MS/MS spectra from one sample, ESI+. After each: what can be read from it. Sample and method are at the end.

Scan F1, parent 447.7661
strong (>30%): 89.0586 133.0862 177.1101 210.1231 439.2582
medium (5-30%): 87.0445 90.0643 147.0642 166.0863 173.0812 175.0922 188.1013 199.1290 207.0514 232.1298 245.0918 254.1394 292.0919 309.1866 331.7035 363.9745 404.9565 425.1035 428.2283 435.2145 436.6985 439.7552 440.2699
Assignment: Low-mass fragments fit 133.0862 C6H13O3+, 89.0586 C4H9O2+, 87.0445 C4H7O2+. Commonly read as 133.0862 (polyethylene glycol unit), 89.0586 (polyethylene glycol unit), though other structures fit. Elutes at 208 s.

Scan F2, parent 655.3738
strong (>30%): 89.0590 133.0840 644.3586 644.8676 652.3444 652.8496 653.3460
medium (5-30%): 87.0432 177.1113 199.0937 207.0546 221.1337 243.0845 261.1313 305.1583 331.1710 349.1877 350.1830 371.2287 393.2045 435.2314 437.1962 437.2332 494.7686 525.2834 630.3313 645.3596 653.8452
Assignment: Low-mass fragments fit 89.0590 C4H9O2+, 87.0432 C4H7O2+. Commonly read as 89.0590 (polyethylene glycol unit), though other structures fit. Elutes at 212 s.

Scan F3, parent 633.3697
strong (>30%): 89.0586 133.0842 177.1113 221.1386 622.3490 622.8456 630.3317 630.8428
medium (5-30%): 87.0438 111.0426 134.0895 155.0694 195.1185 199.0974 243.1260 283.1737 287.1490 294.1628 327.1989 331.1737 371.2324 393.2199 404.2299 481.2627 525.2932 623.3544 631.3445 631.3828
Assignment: Tentative composition C28H57O15+. A better scan would help confirm this. Elutes at 213 s.

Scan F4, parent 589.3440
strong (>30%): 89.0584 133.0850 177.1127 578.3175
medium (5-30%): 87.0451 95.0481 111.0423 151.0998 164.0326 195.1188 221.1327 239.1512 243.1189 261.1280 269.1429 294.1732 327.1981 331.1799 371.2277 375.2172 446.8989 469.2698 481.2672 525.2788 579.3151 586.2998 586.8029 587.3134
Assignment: Tentative composition C26H53O14+. A better scan would help confirm this. Elutes at 208 s.

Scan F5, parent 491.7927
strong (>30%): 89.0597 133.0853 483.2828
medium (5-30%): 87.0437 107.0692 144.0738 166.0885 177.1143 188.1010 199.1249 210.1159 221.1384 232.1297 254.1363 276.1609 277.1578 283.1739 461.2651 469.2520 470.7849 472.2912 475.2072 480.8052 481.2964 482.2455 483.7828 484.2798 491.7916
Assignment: Low-mass fragments fit 107.0692 C4H11O3+, 89.0597 C4H9O2+, 87.0437 C4H7O2+. Commonly read as 89.0597 (polyethylene glycol unit), though other structures fit. Elutes at 212 s.

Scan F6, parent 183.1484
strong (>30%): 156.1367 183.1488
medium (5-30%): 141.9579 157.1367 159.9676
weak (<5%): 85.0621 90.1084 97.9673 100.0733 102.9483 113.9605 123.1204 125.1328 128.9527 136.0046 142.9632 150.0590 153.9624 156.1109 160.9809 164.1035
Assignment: The ion is C10H19N2O+. A better scan would help confirm this. Much of the strong signal is not assigned to this ion. Elutes at 206 s.

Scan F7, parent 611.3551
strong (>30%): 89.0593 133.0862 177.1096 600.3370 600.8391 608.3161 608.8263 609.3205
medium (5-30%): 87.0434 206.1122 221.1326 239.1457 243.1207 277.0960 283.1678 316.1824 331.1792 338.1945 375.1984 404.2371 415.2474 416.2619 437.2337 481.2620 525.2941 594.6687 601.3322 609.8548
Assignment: Tentative composition C34H52NaO8+. A better scan would help confirm this. Elutes at 210 s.

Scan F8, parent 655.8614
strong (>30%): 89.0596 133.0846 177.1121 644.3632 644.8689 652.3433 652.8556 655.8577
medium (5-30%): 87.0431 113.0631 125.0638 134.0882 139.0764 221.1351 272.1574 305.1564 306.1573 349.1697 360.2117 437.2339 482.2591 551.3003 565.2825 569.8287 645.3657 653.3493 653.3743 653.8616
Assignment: Low-mass fragments fit 89.0596 C4H9O2+, 87.0431 C4H7O2+. Commonly read as 89.0596 (polyethylene glycol unit), though other structures fit. Elutes at 214 s.

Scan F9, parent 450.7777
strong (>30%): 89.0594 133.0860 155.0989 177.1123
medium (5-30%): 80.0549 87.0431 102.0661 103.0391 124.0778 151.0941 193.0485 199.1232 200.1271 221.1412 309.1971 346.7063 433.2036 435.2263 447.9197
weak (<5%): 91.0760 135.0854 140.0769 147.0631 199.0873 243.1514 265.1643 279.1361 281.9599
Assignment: Low-mass fragments fit 133.0860 C6H13O3+, 103.0391 C4H7O3+, 89.0594 C4H9O2+. Commonly read as 133.0860 (polyethylene glycol unit), 89.0594 (polyethylene glycol unit), though other structures fit. Elutes at 210 s.

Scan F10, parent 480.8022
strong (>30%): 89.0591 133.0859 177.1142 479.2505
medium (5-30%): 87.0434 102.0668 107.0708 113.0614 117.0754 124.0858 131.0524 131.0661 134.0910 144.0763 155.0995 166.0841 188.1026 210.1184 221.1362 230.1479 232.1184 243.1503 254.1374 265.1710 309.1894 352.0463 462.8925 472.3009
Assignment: Low-mass fragments fit 133.0859 C6H13O3+, 89.0591 C4H9O2+, 87.0434 C4H7O2+. Commonly read as 133.0859 (polyethylene glycol unit), 89.0591 (polyethylene glycol unit), though other structures fit. Elutes at 212 s.

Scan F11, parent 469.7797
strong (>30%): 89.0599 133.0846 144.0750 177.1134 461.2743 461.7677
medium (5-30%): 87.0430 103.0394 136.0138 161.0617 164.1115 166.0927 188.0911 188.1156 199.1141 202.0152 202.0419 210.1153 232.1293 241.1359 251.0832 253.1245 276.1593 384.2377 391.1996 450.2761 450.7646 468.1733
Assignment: Low-mass fragments fit 103.0394 C4H7O3+, 89.0599 C4H9O2+, 87.0430 C4H7O2+. Commonly read as 89.0599 (polyethylene glycol unit), though other structures fit. Elutes at 210 s.

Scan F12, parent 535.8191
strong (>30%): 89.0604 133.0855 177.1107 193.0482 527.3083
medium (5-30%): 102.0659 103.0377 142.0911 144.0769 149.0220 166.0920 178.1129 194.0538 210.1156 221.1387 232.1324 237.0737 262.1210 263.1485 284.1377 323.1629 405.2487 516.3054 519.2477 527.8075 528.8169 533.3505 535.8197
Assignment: Low-mass fragments fit 103.0377 C4H7O3+, 89.0604 C4H9O2+. Commonly read as 89.0604 (polyethylene glycol unit), though other structures fit. Elutes at 217 s.

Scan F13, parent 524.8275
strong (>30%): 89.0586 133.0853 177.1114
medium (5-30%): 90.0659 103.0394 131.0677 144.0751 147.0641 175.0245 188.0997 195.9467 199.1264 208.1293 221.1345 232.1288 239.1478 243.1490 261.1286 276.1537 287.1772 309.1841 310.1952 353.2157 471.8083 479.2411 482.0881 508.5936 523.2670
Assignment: Low-mass fragments fit 103.0394 C4H7O3+, 89.0586 C4H9O2+. Commonly read as 89.0586 (polyethylene glycol unit), though other structures fit. Elutes at 217 s.

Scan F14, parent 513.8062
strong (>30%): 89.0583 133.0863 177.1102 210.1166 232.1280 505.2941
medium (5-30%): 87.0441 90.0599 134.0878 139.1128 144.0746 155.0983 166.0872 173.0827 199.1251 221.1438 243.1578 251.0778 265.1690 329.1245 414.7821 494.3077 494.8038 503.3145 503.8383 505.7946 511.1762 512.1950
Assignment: Low-mass fragments fit 133.0863 C6H13O3+, 87.0441 C4H7O2+. Commonly read as 133.0863 (polyethylene glycol unit), though other structures fit. Elutes at 215 s.

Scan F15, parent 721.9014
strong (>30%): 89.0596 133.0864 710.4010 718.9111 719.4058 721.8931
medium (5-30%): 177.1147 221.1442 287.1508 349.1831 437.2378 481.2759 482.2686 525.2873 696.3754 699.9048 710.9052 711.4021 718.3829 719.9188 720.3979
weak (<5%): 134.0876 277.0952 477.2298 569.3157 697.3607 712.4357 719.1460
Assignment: Low-mass fragments fit 133.0864 C6H13O3+, 89.0596 C4H9O2+. Commonly read as 133.0864 (polyethylene glycol unit), 89.0596 (polyethylene glycol unit), though other structures fit. Elutes at 218 s.

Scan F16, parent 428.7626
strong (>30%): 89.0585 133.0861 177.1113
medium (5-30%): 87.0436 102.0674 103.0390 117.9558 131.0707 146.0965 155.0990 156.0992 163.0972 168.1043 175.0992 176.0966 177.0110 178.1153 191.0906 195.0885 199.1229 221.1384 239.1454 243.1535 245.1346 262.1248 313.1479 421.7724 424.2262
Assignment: Low-mass fragments fit 133.0861 C6H13O3+, 103.0390 C4H7O3+, 89.0585 C4H9O2+. Commonly read as 133.0861 (polyethylene glycol unit), 89.0585 (polyethylene glycol unit), though other structures fit. Elutes at 207 s.

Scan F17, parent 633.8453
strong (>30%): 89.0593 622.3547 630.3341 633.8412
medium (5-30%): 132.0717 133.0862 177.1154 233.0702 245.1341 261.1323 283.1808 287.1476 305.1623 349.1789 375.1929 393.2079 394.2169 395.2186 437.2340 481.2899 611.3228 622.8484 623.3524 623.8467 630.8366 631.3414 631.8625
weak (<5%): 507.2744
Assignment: Low-mass fragments fit 133.0862 C6H13O3+, 89.0593 C4H9O2+. Commonly read as 133.0862 (polyethylene glycol unit), 89.0593 (polyethylene glycol unit), though other structures fit. Elutes at 211 s.

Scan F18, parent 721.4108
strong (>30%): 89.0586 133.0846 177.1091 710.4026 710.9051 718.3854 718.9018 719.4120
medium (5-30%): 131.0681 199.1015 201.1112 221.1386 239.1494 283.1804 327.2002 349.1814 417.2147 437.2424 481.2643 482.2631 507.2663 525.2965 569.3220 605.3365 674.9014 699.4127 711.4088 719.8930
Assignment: Low-mass fragments fit 89.0586 C4H9O2+. Commonly read as 89.0586 (polyethylene glycol unit), though other structures fit. Elutes at 219 s.

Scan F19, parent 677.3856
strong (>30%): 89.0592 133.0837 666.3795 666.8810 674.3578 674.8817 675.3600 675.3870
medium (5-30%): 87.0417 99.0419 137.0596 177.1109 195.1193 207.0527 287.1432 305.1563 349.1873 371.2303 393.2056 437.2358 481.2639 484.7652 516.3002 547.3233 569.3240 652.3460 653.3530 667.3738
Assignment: Low-mass fragments fit 89.0592 C4H9O2+. Commonly read as 89.0592 (polyethylene glycol unit), though other structures fit. Elutes at 214 s.

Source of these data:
Sample origin: Homo sapiens
MS platform: maXis
Preparation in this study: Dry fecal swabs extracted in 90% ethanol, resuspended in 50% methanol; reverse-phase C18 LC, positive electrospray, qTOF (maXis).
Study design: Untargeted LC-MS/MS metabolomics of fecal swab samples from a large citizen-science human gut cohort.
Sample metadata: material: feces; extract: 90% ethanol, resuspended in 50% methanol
Title: AmericanGut3K dataset
